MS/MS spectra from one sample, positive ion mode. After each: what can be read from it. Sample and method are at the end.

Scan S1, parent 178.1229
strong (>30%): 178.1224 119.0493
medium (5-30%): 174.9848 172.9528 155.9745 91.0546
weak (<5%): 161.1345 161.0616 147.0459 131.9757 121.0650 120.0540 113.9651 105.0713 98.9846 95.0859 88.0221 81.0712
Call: Tentative composition C11H16NO+. Retention time: 8.9 min.
Annotated peaks: 91.0546 C7H7+ (C4H9NO lost); 95.0859 C7H11+ (C4H5NO lost); 119.0493 C8H7O+ (C3H9N lost); 121.0650 C8H9O+ (C3H7N lost); 178.1224 C11H16NO+ (precursor)

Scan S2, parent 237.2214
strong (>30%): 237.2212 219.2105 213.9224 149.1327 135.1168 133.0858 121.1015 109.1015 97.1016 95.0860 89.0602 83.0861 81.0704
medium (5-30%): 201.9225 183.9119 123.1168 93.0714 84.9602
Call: Tentative composition C16H29O+. Retention time: 8.9 min.

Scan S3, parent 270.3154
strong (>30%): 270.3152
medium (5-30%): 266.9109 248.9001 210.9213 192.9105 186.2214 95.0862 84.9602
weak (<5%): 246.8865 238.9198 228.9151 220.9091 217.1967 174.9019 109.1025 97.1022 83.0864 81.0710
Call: Tentative composition C18H40N+. This spectrum alone may not be enough to confirm it. Retention time: 8.9 min.

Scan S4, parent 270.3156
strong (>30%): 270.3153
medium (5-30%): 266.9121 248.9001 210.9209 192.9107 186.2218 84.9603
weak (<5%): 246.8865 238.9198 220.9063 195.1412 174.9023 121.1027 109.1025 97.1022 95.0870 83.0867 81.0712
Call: Tentative composition C18H40N+. This spectrum alone may not be enough to confirm it. Retention time: 9.0 min.

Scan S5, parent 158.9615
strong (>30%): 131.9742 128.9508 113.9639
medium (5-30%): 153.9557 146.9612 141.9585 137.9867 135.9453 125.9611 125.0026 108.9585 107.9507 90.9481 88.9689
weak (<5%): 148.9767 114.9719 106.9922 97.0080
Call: Reads as inorganic or metal-containing ion. Retention time: 8.9 min.

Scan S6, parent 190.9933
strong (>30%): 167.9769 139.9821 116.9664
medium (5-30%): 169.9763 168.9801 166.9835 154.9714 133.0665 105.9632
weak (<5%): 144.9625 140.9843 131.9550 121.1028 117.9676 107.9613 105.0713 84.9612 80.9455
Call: Reads as inorganic or metal-containing ion. Retention time: 8.9 min.

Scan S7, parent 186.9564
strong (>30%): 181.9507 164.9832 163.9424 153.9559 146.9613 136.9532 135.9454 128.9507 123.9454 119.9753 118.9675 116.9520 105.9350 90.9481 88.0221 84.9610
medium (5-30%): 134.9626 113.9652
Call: Reads as inorganic or metal-containing ion. Retention time: 8.9 min.

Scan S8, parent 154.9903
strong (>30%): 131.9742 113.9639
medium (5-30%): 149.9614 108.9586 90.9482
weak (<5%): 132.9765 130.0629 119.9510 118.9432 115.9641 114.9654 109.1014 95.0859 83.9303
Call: Reads as inorganic or metal-containing ion. Retention time: 8.9 min.

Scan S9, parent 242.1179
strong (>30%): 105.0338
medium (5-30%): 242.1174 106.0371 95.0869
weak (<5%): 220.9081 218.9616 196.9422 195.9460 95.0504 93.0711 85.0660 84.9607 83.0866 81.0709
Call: Tentative formulas, best first: C15H16NO2+ (36% of fragment height). Top candidate: [M+H]+ of C15H15NO2. Retention time: 8.9 min.

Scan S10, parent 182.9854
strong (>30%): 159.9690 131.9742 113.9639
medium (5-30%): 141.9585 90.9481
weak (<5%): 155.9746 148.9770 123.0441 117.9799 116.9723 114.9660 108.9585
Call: Reads as inorganic or metal-containing ion. Retention time: 8.9 min.

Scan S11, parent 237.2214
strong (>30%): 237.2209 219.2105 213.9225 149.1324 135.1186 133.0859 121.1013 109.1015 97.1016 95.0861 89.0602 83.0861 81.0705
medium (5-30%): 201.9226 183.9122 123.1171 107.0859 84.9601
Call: Tentative composition C16H29O+. Retention time: 9.0 min.

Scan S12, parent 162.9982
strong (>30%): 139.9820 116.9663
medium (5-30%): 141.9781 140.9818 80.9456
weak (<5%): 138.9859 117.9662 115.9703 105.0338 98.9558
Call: Reads as inorganic or metal-containing ion. Retention time: 8.9 min.

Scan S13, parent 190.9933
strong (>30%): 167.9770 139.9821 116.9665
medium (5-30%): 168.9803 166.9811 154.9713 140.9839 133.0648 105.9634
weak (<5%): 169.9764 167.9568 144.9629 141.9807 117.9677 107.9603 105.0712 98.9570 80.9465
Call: Reads as inorganic or metal-containing ion. Retention time: 9.0 min.

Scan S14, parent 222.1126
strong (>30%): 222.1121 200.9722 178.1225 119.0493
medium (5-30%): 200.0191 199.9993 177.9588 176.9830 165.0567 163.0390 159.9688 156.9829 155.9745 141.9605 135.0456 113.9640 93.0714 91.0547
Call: Ion formula C12H16NO3+; adduct and structure open. Retention time: 8.9 min.

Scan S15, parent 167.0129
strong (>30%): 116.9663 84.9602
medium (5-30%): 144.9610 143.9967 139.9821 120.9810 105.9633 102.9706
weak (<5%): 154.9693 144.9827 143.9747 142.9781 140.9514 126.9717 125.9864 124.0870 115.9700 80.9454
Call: Reads as inorganic or metal-containing ion. Retention time: 8.8 min.

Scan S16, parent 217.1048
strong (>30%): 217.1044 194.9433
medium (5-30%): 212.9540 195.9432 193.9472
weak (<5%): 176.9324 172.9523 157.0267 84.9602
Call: Reads as inorganic or metal-containing ion. Retention time: 8.9 min.

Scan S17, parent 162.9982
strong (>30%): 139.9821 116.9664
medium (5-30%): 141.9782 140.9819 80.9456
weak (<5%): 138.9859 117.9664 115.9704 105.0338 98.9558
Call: Reads as inorganic or metal-containing ion. Retention time: 9.0 min.

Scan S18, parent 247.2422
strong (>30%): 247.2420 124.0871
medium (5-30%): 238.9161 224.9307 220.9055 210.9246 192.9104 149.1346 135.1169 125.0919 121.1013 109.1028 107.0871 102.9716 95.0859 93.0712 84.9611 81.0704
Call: Ion formula C18H31+; adduct and structure open. Another ion of the same compound would help confirm this. Some main peaks are unassigned, so the spectrum may be mixed. Retention time: 8.8 min.

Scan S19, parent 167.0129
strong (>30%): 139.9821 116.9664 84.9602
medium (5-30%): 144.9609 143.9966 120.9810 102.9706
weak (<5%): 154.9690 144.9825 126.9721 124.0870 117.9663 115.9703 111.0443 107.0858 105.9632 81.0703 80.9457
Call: Reads as inorganic or metal-containing ion. Retention time: 8.9 min.

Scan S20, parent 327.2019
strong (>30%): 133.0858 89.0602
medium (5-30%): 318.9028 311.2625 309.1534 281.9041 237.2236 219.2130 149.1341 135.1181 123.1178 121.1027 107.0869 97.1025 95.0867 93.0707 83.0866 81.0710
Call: Likely heptaethylene glycol, OCCOCCOCCOCCOCCOCCOCCO (C14H30O8, [M+H]+). Retention time: 9.0 min.
Chance of each structure for C14H30O8 [M+H]+: heptaethylene glycol, OCCOCCOCCOCCOCCOCCOCCO (0.79); other (0.21)
Annotated peaks: 83.0866 C6H11+; 89.0602 C4H9O2+ (piece *CCOCCO); 93.0707 C7H9+; 123.1178 C9H15+

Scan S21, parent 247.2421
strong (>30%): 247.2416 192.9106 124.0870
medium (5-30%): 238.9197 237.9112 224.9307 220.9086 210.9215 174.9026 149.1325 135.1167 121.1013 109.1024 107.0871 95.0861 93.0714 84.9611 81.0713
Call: Tentative composition C18H31+. Another ion of the same compound would help confirm this. Some main peaks are unassigned, so the spectrum may be mixed. Retention time: 8.9 min.

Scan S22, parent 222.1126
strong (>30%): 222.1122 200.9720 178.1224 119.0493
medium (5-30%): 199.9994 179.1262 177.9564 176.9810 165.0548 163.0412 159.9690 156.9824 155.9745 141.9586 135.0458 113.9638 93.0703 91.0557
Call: Ion formula C12H16NO3+; adduct and structure open. Retention time: 9.0 min.

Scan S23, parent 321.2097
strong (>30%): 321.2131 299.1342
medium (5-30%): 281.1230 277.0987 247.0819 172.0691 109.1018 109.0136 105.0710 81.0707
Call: Fragments with one fitting formula: 109.1018 C8H13+, 105.0710 C8H9+, 81.0707 C6H9+. Retention time: 8.9 min.

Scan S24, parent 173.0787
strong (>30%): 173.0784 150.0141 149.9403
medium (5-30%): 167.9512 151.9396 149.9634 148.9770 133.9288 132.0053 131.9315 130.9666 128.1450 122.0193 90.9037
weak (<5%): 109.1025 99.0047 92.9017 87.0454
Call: Tentative composition C6H14NaO4+. This spectrum alone may not be enough to confirm it. Some main peaks are unassigned, so the spectrum may be mixed. Retention time: 8.8 min.

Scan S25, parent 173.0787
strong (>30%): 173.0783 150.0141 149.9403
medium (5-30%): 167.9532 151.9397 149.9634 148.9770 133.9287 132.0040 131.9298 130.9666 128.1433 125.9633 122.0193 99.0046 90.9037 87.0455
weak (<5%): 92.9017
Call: Tentative composition C6H14NaO4+. This spectrum alone may not be enough to confirm it. Some main peaks are unassigned, so the spectrum may be mixed. Retention time: 8.9 min.

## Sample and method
Sample origin: Homo sapiens
MS platform: Q Exactive
Preparation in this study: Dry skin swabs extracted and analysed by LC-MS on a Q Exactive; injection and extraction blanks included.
This injection: material: skin swab, left hip (dry swab); time: 10 days since placement; clinical group: post rupture
Data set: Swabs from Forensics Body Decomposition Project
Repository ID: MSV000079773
